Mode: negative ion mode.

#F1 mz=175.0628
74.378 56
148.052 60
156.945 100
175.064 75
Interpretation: Ion formula probably C8H7N4O-. This scan alone may not settle the call. Some main peaks are unassigned, so the spectrum may be mixed. Eluted at 1133 s. Collision energy 77.

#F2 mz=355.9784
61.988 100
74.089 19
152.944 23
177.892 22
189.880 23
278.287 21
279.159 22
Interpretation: Candidate ion formulas, none certain: C9H11ClN3O6S2- 0.14. Eluted at 1055 s. Collision energy 77.

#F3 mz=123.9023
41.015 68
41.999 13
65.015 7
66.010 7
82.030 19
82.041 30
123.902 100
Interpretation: Unassigned. The spectrum may be mixed. Eluted at 1195 s. Collision energy 77.

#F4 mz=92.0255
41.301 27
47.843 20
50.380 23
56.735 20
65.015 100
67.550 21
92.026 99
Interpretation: Composition C4H2N3-; not identified further. This scan alone may not settle the call. Eluted at 1086 s. Collision energy 77.

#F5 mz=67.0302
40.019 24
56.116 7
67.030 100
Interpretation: Composition C3H3N2-; not identified further. This scan alone may not settle the call. Estimated probability 0.98. Eluted at 1170 s. Collision energy 77.
Peaks:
- 40.019 = C2H2N- (HCN lost)
- 67.030 = C3H3N2- precursor

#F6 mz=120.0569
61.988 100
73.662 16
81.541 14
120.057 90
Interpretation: Composition C6H6N3-; not identified further. This scan alone may not settle the call. Some main peaks are unassigned, so the spectrum may be mixed. Eluted at 1117 s. Collision energy 77.

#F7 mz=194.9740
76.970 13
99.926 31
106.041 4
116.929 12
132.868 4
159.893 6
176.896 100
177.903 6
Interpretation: Reads as inorganic or metal-containing ion. Estimated probability 0.80. The spectrum may be mixed. Eluted at 1150 s. Collision energy 77.

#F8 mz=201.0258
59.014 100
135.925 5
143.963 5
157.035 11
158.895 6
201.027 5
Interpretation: Precursor loses CO2 to 157.035. Candidate ion formulas, none certain: C5H13O4S2- 0.11. Eluted at 992 s. Collision energy 77.

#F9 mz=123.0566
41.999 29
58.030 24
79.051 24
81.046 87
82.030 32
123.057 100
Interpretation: Likely formula C6H8N2O ([M-H]-, ion C6H7N2O-). Estimated probability 0.88. Eluted at 1137 s. Collision energy 77.
Peaks:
- 41.999 = CNO- (C5H7N lost)
- 58.030 = C2H4NO- (C4H3N lost)
- 81.046 = C4H5N2- (C2H2O lost)
- 82.030 = C4H4NO- (C2H3N lost)
- 123.057 = C6H7N2O- precursor

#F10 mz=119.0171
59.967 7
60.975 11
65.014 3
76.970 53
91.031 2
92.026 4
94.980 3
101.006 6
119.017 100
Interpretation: Ion formula probably C4H7O2S-. Estimated probability 0.51. Eluted at 1197 s. Collision energy 77.
Peaks:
- 60.975 = CHOS- (C3H6O lost)
- 76.970 = CHO2S- (C3H6 lost)
- 101.006 = C4H5OS- (H2O lost)
- 119.017 = C4H7O2S- precursor

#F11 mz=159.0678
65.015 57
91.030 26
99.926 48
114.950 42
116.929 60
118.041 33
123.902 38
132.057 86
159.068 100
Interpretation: Likely formula C8H8N4 ([M-H]-, ion C8H7N4-). Estimated probability 0.76. Eluted at 1151 s. Collision energy 77.
Peaks:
- 65.015 = C3HN2- (C5H6N2 lost)
- 91.030 = C5H3N2- (C3H4N2 lost)
- 118.041 = C6H4N3- (C2H3N lost)
- 132.057 = C7H6N3- (HCN lost)
- 159.068 = C8H7N4- precursor

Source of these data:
Sample origin: Escherichia coli
Acquired on: Thermo Orbitrap Exploris 240
Preparation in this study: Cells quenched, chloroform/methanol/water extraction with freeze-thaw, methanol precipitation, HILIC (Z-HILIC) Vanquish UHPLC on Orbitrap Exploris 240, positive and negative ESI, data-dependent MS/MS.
This injection: strain: clinical isolate; material: bacterial cell pellet; time: 0 h; dose: 4x MIC
Study: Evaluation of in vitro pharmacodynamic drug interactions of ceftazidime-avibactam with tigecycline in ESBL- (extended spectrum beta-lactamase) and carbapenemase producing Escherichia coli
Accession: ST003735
